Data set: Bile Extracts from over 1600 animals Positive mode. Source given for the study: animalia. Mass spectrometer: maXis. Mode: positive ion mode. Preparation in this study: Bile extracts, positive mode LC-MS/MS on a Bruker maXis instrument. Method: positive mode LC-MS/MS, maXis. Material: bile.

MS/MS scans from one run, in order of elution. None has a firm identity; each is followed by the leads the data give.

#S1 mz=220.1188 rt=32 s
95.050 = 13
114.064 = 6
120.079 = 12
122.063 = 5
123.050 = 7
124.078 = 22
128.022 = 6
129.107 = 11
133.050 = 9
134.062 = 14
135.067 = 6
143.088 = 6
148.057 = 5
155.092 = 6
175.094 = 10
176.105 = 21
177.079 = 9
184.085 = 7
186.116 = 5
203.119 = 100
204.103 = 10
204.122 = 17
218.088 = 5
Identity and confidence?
Best ion formula, uncertain: C9H18NO5+. This scan alone may not settle the call. Some main peaks are unassigned, so the spectrum may be mixed.

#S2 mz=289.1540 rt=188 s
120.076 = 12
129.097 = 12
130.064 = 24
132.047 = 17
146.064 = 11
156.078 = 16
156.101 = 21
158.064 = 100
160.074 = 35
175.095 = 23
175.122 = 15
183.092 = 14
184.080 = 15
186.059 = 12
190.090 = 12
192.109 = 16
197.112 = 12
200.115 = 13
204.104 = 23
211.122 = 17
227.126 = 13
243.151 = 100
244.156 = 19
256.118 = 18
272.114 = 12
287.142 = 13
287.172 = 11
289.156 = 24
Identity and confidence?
Best ion formula, uncertain: C16H21N2O3+.

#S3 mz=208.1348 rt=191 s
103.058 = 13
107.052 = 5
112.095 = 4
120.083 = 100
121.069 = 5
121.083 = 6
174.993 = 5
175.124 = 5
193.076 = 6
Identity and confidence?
Composition C12H18NO2+; not identified further. This scan alone may not settle the call. Some main peaks are unassigned, so the spectrum may be mixed.

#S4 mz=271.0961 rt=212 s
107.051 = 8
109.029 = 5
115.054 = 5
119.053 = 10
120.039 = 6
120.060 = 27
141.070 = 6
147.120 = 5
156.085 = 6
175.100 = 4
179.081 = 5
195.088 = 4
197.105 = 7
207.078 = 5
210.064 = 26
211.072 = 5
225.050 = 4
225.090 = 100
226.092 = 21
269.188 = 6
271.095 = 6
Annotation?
C16H15O4+; most likely C16H14O4 as [M+H]+. No structure assigned.
Annotated peaks: 271.095 precursor | 225.090 C15H13O2+ (CH2O2 lost) | 207.078 C15H11O+ (CH2O2 + H2O lost) | 141.070 C11H9+ (C5H6O4 lost) | 115.054 C9H7+ (C7H8O4 lost) | 109.029 C6H5O2+ (C10H10O2 lost)

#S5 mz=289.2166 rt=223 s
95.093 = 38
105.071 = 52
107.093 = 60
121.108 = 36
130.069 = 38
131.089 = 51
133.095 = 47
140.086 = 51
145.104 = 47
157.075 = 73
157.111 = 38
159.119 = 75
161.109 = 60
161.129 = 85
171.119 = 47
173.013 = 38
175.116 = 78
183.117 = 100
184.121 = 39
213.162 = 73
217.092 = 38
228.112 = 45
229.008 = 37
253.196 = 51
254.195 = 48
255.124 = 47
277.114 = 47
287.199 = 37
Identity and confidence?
Best ion formula, uncertain: C19H29O2+. This scan alone may not settle the call. Some main peaks are unassigned, so the spectrum may be mixed.

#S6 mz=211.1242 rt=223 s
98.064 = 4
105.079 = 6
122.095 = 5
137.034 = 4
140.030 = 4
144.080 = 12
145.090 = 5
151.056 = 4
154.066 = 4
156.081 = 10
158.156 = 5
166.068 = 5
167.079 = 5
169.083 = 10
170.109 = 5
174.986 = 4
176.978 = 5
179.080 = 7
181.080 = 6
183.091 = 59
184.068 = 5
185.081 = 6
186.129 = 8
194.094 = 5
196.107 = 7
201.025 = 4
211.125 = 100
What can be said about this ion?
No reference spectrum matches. Ranked ion formulas (unconfirmed): C14H15N2+ (score 0.78, explains 38%). Top candidate: [M+H]+ of C14H14N2. Under C14H15N2+: peaks explained: 183.091 C12H11N2+, 156.081 C11H10N+, 154.066 C11H8N+, 144.080 C10H10N+, 122.095 C8H12N+.

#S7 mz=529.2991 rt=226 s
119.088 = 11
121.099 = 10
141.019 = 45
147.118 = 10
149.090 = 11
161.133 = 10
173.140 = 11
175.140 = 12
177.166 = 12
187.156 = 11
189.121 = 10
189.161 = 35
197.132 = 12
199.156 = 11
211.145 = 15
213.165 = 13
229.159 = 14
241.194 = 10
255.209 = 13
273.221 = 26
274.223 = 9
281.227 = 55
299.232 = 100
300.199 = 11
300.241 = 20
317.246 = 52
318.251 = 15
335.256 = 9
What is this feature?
Composition C27H45O10+; not identified further. Some main peaks are unassigned, so the spectrum may be mixed.

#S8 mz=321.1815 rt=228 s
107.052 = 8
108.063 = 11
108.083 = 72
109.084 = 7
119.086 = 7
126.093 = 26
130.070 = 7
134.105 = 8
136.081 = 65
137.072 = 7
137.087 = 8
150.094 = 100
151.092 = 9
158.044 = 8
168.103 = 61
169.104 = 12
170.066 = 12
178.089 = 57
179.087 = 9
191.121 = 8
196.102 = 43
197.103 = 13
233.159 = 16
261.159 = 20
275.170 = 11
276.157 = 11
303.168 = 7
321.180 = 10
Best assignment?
Best ion formula, uncertain: C17H25N2O4+. This scan alone may not settle the call. Some main peaks are unassigned, so the spectrum may be mixed.
